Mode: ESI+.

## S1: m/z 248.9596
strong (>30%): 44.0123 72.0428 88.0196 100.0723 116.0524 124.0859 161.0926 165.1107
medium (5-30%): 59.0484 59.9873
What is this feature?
Formula: undetermined. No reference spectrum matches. The spectrum may be mixed. Elutes at 0.4 min.

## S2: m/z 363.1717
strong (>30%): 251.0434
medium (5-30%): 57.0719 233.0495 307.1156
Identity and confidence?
Composition C20H28O4P+; not identified further. A better scan would help confirm this. Much of the strong signal is not assigned to this ion. Elutes at 0.4 min.

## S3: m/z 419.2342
strong (>30%): 251.0456 [C12H12O4P+] 307.1057 363.1734 [C20H28O4P+ loss of C4H8]
medium (5-30%): 57.0677 306.1633
Best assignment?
Composition C24H36O4P+; not identified further. May be an in-source fragment. Confidence 0.93. Elutes at 0.4 min.

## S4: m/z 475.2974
strong (>30%): 307.1057 363.1734 [C20H28O4P+]
medium (5-30%): 251.0501 419.2333 [C24H36O4P+ loss of C4H8]
What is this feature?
[M+H]+ of C28H43O4P; best candidate, uncertain: bis(2,4-ditert-butylphenyl) hydrogen phosphate, CC(C)(C)c1ccc(OP(=O)(O)Oc2ccc(C(C)(C)C)cc2C(C)(C)C)c(C(C)(C)C)c1. Class: Organic phosphoric acids and derivatives. Confidence 0.59. Elutes at 0.4 min.
Candidates for C28H43O4P [M+H]+, with the chance of each: bis(2,4-ditert-butylphenyl) hydrogen phosphate, CC(C)(C)c1ccc(OP(=O)(O)Oc2ccc(C(C)(C)C)cc2C(C)(C)C)c(C(C)(C)C)c1 (59%); other (41%)

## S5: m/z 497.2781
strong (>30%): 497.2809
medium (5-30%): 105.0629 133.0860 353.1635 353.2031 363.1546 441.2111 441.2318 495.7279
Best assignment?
Composition C28H43NaO4P+; not identified further. Another ion of the same compound would help confirm this. Elutes at 0.4 min.

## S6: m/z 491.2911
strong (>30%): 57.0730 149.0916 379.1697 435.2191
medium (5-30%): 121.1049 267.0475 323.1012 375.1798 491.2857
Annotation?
Composition C28H44O5P+; not identified further. A better scan would help confirm this. Much of the strong signal is not assigned to this ion. Elutes at 0.4 min.

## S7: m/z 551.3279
strong (>30%): 439.2004 [C26H32O4P+] 495.2618 [C30H40O4P+ loss of C4H8]
medium (5-30%): 383.1422 [C22H24O4P+] 551.3322 [C34H48O4P+ (precursor)]
What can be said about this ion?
[M+H]+ of C34H47O4P; best candidate, uncertain: bis(2,4-ditert-butylphenyl) phenyl phosphate, CC(C)(C)c1ccc(OP(=O)(Oc2ccccc2)Oc2ccc(C(C)(C)C)cc2C(C)(C)C)c(C(C)(C)C)c1. Class: Organic phosphoric acids and derivatives. Confidence 0.52. Elutes at 0.4 min.
Candidates for C34H47O4P [M+H]+, with the chance of each: bis(2,4-ditert-butylphenyl) phenyl phosphate, CC(C)(C)c1ccc(OP(=O)(Oc2ccccc2)Oc2ccc(C(C)(C)C)cc2C(C)(C)C)c(C(C)(C)C)c1 (52%); other (48%)

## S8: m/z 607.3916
strong (>30%): 495.2681 [C30H40O4P+] 551.3256 [C34H48O4P+ loss of C4H8]
medium (5-30%): 439.2033 [C26H32O4P+] 607.3885 [C38H56O4P+ (precursor)]
What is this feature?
Ion formula probably C38H56O4P+. Confidence 0.70. Elutes at 0.4 min.
Candidates for C38H55O4P [M+H]+, with the chance of each: CC(C)(C)c1ccc(OP(=O)(Oc2ccc(C(C)(C)C)cc2C(C)(C)C)Oc2ccc(C(C)(C)C)cc2C(C)(C)C)cc1 (in silico) (14%); other (86%)

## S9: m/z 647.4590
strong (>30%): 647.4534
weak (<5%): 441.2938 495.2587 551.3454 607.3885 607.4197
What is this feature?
Ion formula probably C42H64O3P+. Elutes at 0.4 min.

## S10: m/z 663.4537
strong (>30%): 551.3289 [C34H48O4P+] 607.3920 [C38H56O4P+ loss of C4H8] 663.4517 [C42H64O4P+ (precursor)]
medium (5-30%): 495.2681 [C30H40O4P+]
Which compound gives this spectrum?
Likely Tris(2,4-di-tert-butylphenyl)phosphate, CC(C)(C)c1ccc(OP(=O)(Oc2ccc(C(C)(C)C)cc2C(C)(C)C)Oc2ccc(C(C)(C)C)cc2C(C)(C)C)c(C(C)(C)C)c1 (C42H63O4P, [M+H]+). Class: Organic phosphoric acids and derivatives. Confidence 0.78. Elutes at 0.4 min.
Candidates for C42H63O4P [M+H]+, with the chance of each: Tris(2,4-di-tert-butylphenyl)phosphate, CC(C)(C)c1ccc(OP(=O)(Oc2ccc(C(C)(C)C)cc2C(C)(C)C)Oc2ccc(C(C)(C)C)cc2C(C)(C)C)c(C(C)(C)C)c1 (78%); other (22%)

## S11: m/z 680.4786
strong (>30%): 607.3815 663.4517 [C42H64O4P+ loss of NH3]
medium (5-30%): 551.3289 [C34H48O4P+]
What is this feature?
Likely Tris(2,4-di-tert-butylphenyl)phosphate, CC(C)(C)c1ccc(OP(=O)(Oc2ccc(C(C)(C)C)cc2C(C)(C)C)Oc2ccc(C(C)(C)C)cc2C(C)(C)C)c(C(C)(C)C)c1 (C42H63O4P, [M+NH4]+). Class: Organic phosphoric acids and derivatives. Confidence 0.72. Elutes at 0.4 min.
Candidates for C42H63O4P [M+NH4]+, with the chance of each: Tris(2,4-di-tert-butylphenyl)phosphate, CC(C)(C)c1ccc(OP(=O)(Oc2ccc(C(C)(C)C)cc2C(C)(C)C)Oc2ccc(C(C)(C)C)cc2C(C)(C)C)c(C(C)(C)C)c1 (72%); tris(3,5-ditert-butylphenyl) phosphate, CC(C)(C)c1cc(OP(=O)(Oc2cc(C(C)(C)C)cc(C(C)(C)C)c2)Oc2cc(C(C)(C)C)cc(C(C)(C)C)c2)cc(C(C)(C)C)c1 (4%); other (24%)

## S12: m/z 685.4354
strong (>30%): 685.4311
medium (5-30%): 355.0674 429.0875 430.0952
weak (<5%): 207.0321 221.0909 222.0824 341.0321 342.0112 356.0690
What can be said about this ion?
Ion formula probably C42H63NaO4P+. Another ion of the same compound would help confirm this. Elutes at 0.4 min.

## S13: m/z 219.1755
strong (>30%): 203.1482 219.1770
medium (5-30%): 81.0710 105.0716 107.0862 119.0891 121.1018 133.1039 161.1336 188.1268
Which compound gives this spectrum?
Fragments with one fitting formula: 121.1018 C9H13+, 107.0862 C8H11+, 81.0710 C6H9+. Formula: undetermined. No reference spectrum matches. Elutes at 0.4 min.

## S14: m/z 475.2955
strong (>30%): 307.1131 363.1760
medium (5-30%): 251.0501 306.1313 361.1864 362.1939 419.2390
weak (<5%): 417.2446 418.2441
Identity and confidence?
Composition C28H44O4P+; not identified further. A better scan would help confirm this. Much of the strong signal is not assigned to this ion. Elutes at 0.5 min.

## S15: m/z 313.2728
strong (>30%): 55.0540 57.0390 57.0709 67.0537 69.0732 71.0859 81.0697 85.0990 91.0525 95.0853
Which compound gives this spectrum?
Composition C19H37O3+; not identified further. Elutes at 0.5 min.

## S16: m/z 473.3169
strong (>30%): 361.1944 [C21H30O3P+]
medium (5-30%): 305.1290 [C17H22O3P+] 417.2532 [C25H38O3P+ loss of C4H8]
Best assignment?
Ion formula probably C29H46O3P+. Class: Benzene and substituted derivatives. Confidence 0.72. Elutes at 0.5 min.
Candidates for C29H45O3P [M+H]+, with the chance of each: CC(C)(C)c1ccc(OP(C)(=O)Oc2ccc(C(C)(C)C)cc2C(C)(C)C)c(C(C)(C)C)c1 (30%); bis(2,4-ditert-butylphenyl) methyl phosphite, COP(Oc1ccc(C(C)(C)C)cc1C(C)(C)C)Oc1ccc(C(C)(C)C)cc1C(C)(C)C (11%); Cc1cc(C(C)(C)C)c(OP(O)Oc2ccc(C(C)(C)C)cc2C(C)(C)C)c(C(C)(C)C)c1 (4%); Cc1cc(C(C)(C)C)cc(C(C)(C)C)c1OP(O)Oc1ccc(C(C)(C)C)cc1C(C)(C)C (3%); other (52%)

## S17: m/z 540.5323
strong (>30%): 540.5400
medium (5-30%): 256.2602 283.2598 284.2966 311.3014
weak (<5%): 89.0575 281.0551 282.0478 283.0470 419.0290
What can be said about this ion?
Composition C34H70NO3+; not identified further. A better scan would help confirm this. Elutes at 0.5 min.

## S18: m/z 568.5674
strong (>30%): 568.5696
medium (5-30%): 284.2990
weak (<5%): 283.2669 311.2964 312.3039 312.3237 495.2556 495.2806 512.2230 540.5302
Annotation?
Composition C36H74NO3+; not identified further. A better scan would help confirm this. Elutes at 0.5 min.

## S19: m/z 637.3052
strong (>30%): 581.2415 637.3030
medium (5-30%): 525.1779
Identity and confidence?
Mass differences fit C4H8 to 581.2415. Ranked ion formulas (unconfirmed): C29H49O15+ (score 0.53, explains 73%). If right, neutral C29H48O15, [M+H]+. If C29H49O15+: fragments: 581.2415 C25H41O15+, 525.1779 C21H33O15+. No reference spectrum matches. Elutes at 0.5 min.

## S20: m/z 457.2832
strong (>30%): 401.2267 [C24H34O3P+ loss of C4H8]
medium (5-30%): 149.0229 200.2107 345.1551
weak (<5%): 289.0909
Identity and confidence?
Ion formula probably C28H42O3P+. A better scan would help confirm this. Confidence 0.69. Elutes at 0.5 min.
Candidates for C28H41O3P [M+H]+, with the chance of each: CC(C)(C)c1cc(C(C)(C)C)c2op(O)oc3c(C(C)(C)C)cc(C(C)(C)C)cc3c2c1 (17%); other (83%)

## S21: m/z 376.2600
strong (>30%): 376.2612 [C21H34N3O3+ (precursor)]
medium (5-30%): 293.1837 [C16H25N2O3+ loss of C5H9N] 302.1857 [C17H24N3O2+ loss of C4H10O]
weak (<5%): 57.0698 [C4H9+ (piece *C(C)(C)C)] 209.1321 275.1801 292.2029 358.2494 [C21H32N3O2+ loss of H2O]
Which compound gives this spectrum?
Likely CC(C)(C)C(=O)Nc1cc(NC(=O)C(C)(C)C)cc(NC(=O)C(C)(C)C)c1 (C21H33N3O3, [M+H]+). Class: Benzene and substituted derivatives. Confidence 0.76. Elutes at 0.5 min.
Candidates for C21H33N3O3 [M+H]+, with the chance of each: CC(C)(C)C(=O)Nc1cc(NC(=O)C(C)(C)C)cc(NC(=O)C(C)(C)C)c1 (76%); other (24%)

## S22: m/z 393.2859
strong (>30%): 376.2585 [C21H34N3O3+ loss of NH3]
Annotation?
[M+NH4]+ of C21H33N3O3; best candidate, uncertain: CC(C)(C)C(=O)Nc1cc(NC(=O)C(C)(C)C)cc(NC(=O)C(C)(C)C)c1. Class: Benzene and substituted derivatives. Confidence 0.60. Elutes at 0.5 min.
Candidates for C21H33N3O3 [M+NH4]+, with the chance of each: CC(C)(C)C(=O)Nc1cc(NC(=O)C(C)(C)C)cc(NC(=O)C(C)(C)C)c1 (60%); other (40%)

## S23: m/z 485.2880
strong (>30%): 133.1006 [C10H13+]
Best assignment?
Likely CCCc1ccc(C2OC(C(O)CO)C3OC(c4ccc(CCC)cc4)OC(CCC)C3O2)cc1 (C29H40O6, [M+H]+). Class: Benzene and substituted derivatives. Confidence 0.86. Elutes at 0.5 min.
Candidates for C29H40O6 [M+H]+, with the chance of each: CCCc1ccc(C2OC(C(O)CO)C3OC(c4ccc(CCC)cc4)OC(CCC)C3O2)cc1 (86%); other (14%)

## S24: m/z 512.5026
strong (>30%): 512.5029 [C32H66NO3+ (precursor)]
medium (5-30%): 256.2669 283.2645 [C18H35O2+]
weak (<5%): 89.0589 133.0860 133.0990 177.1102 228.2330 [C14H30NO+] 274.2811 311.3014
Which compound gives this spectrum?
Ion formula probably C32H66NO3+. A better scan would help confirm this. Confidence 0.85. Elutes at 0.5 min.

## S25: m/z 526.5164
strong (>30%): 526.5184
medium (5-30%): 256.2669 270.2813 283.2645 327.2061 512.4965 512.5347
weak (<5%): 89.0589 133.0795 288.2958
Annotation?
Fragments with one fitting formula: 89.0589 C4H9O2+. Formula: undetermined. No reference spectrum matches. Elutes at 0.5 min.

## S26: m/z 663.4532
strong (>30%): 551.3256 [C34H48O4P+] 607.3885 [C38H56O4P+ loss of C4H8] 663.4553 [C42H64O4P+ (precursor)]
medium (5-30%): 495.2650 [C30H40O4P+]
What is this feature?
Likely Tris(2,4-di-tert-butylphenyl)phosphate, CC(C)(C)c1ccc(OP(=O)(Oc2ccc(C(C)(C)C)cc2C(C)(C)C)Oc2ccc(C(C)(C)C)cc2C(C)(C)C)c(C(C)(C)C)c1 (C42H63O4P, [M+H]+). Class: Organic phosphoric acids and derivatives. Confidence 0.78. Elutes at 0.5 min.
Candidates for C42H63O4P [M+H]+, with the chance of each: Tris(2,4-di-tert-butylphenyl)phosphate, CC(C)(C)c1ccc(OP(=O)(Oc2ccc(C(C)(C)C)cc2C(C)(C)C)Oc2ccc(C(C)(C)C)cc2C(C)(C)C)c(C(C)(C)C)c1 (78%); other (22%)

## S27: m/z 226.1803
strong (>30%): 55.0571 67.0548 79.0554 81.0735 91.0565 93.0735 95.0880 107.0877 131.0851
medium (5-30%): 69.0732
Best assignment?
Composition C13H24NO2+; not identified further. Another ion of the same compound would help confirm this. Much of the strong signal is not assigned to this ion. Elutes at 0.5 min.

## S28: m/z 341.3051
strong (>30%): 57.0696 [C4H9+] 71.0869 [C5H11+] 85.1001 [C6H13+] 95.0851 [C7H11+]
medium (5-30%): 43.0534 [C3H7+] 57.0335 [C3H5O+] 67.0535 [C5H7+] 69.0683 [C5H9+] 81.0708 [C6H9+] 83.0861 [C6H11+]
Annotation?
A weak lead: MG 18:0, C21H42O4, [M+H-H2O]+. Confidence 0.56. Elutes at 0.5 min.

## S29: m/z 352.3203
strong (>30%): 57.0696 [C4H9+] 67.0547 [C5H7+] 81.0683 [C6H9+] 95.0851 [C7H11+] 109.1007 [C8H13+]
medium (5-30%): 69.0671 71.0869 [C5H11+] 83.0861 [C6H11+] 121.1017 [C9H13+] 123.1156 [C9H15+]
Annotation?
Ion C22H42NO2+, likely [M+NH4]+ of C22H38O2; structure open. Class: Fatty Acyls. Confidence 0.89. Elutes at 0.5 min.

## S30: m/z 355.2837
strong (>30%): 71.0845 [C5H11+] 81.0695 [C6H9+] 83.0835 95.0851 [C7H11+] 261.0264
medium (5-30%): 57.0707 [C4H9+] 69.0683 [C5H9+] 85.1027 97.1031 109.1007 [C8H13+]
Which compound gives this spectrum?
Ion formula probably C21H39O4+. Confidence 0.50. Elutes at 0.5 min.

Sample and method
Organism or sample type: Homo sapiens
MS platform: ABI Sciex 6600 TripleTOF
Study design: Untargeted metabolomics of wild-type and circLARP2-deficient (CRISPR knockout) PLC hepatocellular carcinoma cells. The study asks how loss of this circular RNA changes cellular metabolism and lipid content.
Genotype: circLARP2 knockout
Material: Cultured cells
Strain: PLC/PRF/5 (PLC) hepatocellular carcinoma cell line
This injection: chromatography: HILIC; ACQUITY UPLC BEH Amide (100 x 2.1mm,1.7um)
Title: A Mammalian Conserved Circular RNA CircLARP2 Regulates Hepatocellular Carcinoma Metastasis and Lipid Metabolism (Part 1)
